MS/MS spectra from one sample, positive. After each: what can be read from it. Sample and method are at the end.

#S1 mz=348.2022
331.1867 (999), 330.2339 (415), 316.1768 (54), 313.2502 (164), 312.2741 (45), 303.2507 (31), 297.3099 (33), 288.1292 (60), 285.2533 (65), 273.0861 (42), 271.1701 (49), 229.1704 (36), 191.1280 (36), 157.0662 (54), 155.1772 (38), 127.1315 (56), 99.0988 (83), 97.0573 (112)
Best ion formula, uncertain: C16H30NO7+. A better scan would help confirm this. RT 177 s.

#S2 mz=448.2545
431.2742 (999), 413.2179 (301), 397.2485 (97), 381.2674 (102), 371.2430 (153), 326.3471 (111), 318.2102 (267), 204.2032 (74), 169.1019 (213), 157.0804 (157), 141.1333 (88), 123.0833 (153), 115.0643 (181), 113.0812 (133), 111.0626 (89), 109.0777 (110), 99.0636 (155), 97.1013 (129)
Mass differences fit H2O + NH3 to 413.2179. Small ions: 169.1019 C13H13+, 97.1013 C7H13+. RT 178 s.

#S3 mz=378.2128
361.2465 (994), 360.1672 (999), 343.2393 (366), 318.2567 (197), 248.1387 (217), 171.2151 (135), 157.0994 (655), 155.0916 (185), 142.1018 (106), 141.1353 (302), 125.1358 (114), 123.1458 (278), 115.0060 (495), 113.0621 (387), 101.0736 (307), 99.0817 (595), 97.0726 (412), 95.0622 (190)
Best ion formula, uncertain: C17H32NO8+. A better scan would help confirm this. Much of the strong signal is not assigned to this ion. RT 184 s.

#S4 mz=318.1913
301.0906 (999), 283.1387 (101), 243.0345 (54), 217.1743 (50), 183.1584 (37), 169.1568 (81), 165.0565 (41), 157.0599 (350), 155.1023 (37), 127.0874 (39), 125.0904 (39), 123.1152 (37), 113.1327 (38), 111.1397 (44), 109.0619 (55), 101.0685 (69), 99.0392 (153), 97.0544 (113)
The ion is C15H28NO6+. A better scan would help confirm this. Much of the strong signal is not assigned to this ion. RT 185 s.

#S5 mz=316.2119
299.1591 (314), 298.3494 (91), 281.1423 (57), 260.1347 (81), 257.1948 (92), 256.1566 (62), 239.1218 (44), 216.1240 (999, C10H18NO4+ (loss of C6H12O)), 184.2048 (55), 176.1094 (151), 102.1157 (51)
Best ion formula, uncertain: C16H30NO5+. (p = 0.56). RT 188 s.

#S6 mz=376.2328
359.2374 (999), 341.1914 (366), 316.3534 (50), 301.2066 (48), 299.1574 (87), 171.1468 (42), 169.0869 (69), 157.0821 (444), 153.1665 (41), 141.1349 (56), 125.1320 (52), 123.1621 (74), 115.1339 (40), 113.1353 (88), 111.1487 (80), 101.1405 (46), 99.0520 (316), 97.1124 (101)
The ion is C18H34NO7+. A better scan would help confirm this. RT 192 s.

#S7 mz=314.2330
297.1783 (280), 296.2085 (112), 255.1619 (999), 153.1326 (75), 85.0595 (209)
The ion is C17H32NO4+. A better scan would help confirm this. RT 193 s.

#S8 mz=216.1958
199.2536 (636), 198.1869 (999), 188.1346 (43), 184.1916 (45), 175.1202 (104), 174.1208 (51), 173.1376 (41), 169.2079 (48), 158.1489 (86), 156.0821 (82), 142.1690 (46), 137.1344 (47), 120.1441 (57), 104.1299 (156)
The ion is C12H26NO2+. RT 199 s.

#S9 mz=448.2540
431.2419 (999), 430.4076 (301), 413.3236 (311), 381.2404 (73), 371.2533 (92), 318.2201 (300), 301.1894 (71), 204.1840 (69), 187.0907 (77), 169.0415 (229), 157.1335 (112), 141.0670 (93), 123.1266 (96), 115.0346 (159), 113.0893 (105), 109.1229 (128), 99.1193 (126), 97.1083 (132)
Best ion formula, uncertain: C21H38NO9+. A better scan would help confirm this. Much of the strong signal is not assigned to this ion. RT 201 s.

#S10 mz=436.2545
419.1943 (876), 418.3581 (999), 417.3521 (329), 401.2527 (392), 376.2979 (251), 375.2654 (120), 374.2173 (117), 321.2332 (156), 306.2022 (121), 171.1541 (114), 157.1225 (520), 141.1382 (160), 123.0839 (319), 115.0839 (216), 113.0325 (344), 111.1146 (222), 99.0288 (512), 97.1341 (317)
Best ion formula, uncertain: C20H38NO9+. A better scan would help confirm this. RT 201 s.

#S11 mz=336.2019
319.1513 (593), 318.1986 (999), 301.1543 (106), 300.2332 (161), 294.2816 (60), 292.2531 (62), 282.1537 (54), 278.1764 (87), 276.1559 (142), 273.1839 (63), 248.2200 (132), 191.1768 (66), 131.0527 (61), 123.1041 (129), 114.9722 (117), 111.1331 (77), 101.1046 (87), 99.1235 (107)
Best ion formula, uncertain: C15H30NO7+. A better scan would help confirm this. RT 204 s.

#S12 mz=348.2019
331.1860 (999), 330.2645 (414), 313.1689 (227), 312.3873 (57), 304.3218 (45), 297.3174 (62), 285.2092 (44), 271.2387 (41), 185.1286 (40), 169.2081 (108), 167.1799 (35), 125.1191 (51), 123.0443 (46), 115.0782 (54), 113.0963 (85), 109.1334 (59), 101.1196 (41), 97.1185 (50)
Best ion formula, uncertain: C16H30NO7+. A better scan would help confirm this. RT 205 s.

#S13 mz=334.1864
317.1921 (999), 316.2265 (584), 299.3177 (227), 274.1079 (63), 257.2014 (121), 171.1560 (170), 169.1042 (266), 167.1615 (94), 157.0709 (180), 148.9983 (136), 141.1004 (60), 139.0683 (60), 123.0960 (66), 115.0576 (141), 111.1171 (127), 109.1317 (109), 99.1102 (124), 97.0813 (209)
The ion is C15H28NO7+. A better scan would help confirm this. Much of the strong signal is not assigned to this ion. RT 209 s.

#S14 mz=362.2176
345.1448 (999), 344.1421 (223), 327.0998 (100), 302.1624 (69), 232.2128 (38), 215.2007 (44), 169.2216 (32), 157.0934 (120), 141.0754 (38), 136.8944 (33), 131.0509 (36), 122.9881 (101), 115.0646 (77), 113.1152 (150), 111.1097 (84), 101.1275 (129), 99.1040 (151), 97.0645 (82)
The ion is C17H32NO7+. A better scan would help confirm this. Much of the strong signal is not assigned to this ion. RT 209 s.

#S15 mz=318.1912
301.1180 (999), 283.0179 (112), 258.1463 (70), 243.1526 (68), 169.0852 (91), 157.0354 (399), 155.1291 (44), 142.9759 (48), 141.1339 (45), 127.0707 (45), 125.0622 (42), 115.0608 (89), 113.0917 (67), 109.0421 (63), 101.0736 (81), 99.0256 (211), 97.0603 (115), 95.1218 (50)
The ion is C15H28NO6+. A better scan would help confirm this. Much of the strong signal is not assigned to this ion. RT 212 s.

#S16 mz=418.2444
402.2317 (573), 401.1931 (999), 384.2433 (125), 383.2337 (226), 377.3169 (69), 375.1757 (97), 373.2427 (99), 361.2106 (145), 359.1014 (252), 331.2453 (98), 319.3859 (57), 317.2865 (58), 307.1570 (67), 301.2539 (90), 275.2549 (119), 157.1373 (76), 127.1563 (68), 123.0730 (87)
Best ion formula, uncertain: C20H36NO8+. A better scan would help confirm this. Much of the strong signal is not assigned to this ion. RT 225 s.

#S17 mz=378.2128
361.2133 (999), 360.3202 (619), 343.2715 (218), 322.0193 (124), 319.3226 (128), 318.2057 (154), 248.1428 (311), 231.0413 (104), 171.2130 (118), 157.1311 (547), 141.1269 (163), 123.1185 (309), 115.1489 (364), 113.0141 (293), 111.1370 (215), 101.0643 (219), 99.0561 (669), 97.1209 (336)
Best ion formula, uncertain: C17H32NO8+. A better scan would help confirm this. Much of the strong signal is not assigned to this ion. RT 244 s.

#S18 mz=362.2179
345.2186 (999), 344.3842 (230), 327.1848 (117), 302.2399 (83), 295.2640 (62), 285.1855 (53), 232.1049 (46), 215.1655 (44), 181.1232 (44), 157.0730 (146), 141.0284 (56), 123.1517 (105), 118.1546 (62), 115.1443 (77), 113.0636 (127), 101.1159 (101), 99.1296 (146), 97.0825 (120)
The ion is C17H32NO7+. A better scan would help confirm this. Much of the strong signal is not assigned to this ion. RT 257 s.

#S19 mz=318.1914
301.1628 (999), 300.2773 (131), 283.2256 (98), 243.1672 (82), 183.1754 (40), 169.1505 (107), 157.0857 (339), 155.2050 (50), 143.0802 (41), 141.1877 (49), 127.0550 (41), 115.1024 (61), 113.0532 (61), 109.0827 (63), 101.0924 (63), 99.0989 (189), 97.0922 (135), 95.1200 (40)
The ion is C15H28NO6+. A better scan would help confirm this. RT 258 s.

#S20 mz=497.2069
447.1702 (119, C20H33O7P2+ (loss of CH6O2)), 419.2204 (161), 409.1185 (39), 401.2094 (527, C20H34O6P+ (loss of CH5O3P)), 391.1076 (64), 301.1568 (357, C15H26O4P+ (loss of C6H13O5P)), 245.0942 (999, C11H18O4P+), 241.0630 (136, C11H14O4P+), 197.0578 (501, C6H14O5P+), 189.0315 (199, C7H10O4P+), 167.0471 (81, C5H12O4P+), 149.0365 (68, C5H10O3P+), 101.0597 (34), 97.0049 (172, CH6O3P+)
Best ion formula, uncertain: C21H39O9P2+. (p = 0.51). RT 260 s.

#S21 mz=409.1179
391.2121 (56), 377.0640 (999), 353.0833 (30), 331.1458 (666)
Likely metal adduct ion. A better scan would help confirm this. (p = 0.79). RT 261 s.

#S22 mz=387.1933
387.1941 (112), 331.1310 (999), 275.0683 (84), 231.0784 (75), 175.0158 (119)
Ranked ion formulas (unconfirmed): C19H32O6P+ 0.57; C24H28NaO3+ 0.09. Assuming C19H32O6P+: main product ions: 331.1310 C15H24O6P+, 275.0683 C11H16O6P+, 231.0784 C10H16O4P+, 175.0158 C6H8O4P+. Mass differences fit C4H8 to 331.1310. RT 261 s.

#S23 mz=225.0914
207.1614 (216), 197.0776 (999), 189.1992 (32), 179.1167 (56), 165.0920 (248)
The ion is C15H13O2+. A better scan would help confirm this. Much of the strong signal is not assigned to this ion. RT 265 s.

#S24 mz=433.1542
433.1547 (999, precursor), 377.0919 (606, C15H23O7P2+ (loss of C4H8)), 347.0814 (51, C14H21O6P2+ (loss of C5H10O)), 321.0292 (253, C11H15O7P2+ (loss of C8H16)), 244.9980 (29, C5H11O7P2+ (loss of C14H20)), 241.0628 (18), 175.0158 (32, C6H8O4P+), 165.0313 (36, C5H10O4P+), 147.0209 (123, C5H8O3P+), 117.0101 (233)
Best ion formula, uncertain: C19H31O7P2+. (p = 0.54). RT 266 s.
Chance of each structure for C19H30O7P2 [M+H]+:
CC(C)(C)c1ccc(OP2(=O)OCC3(COP(=O)(O)C3)CO2)c(C(C)(C)C)c1 (in silico), p=0.16
none of these, p=0.84

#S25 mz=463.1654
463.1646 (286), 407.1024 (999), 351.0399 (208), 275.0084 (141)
Ranked ion formulas (unconfirmed): C29H23N2O4+ 0.48. Mass differences fit C4H8 to 407.1024. RT 266 s.

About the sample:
Organism: Homo sapiens
Mass spectrometer: LTQ Velos ETD
Clinical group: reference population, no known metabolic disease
Material: blood plasma
Method: LC-MS/MS lipidomics positive mode
Project: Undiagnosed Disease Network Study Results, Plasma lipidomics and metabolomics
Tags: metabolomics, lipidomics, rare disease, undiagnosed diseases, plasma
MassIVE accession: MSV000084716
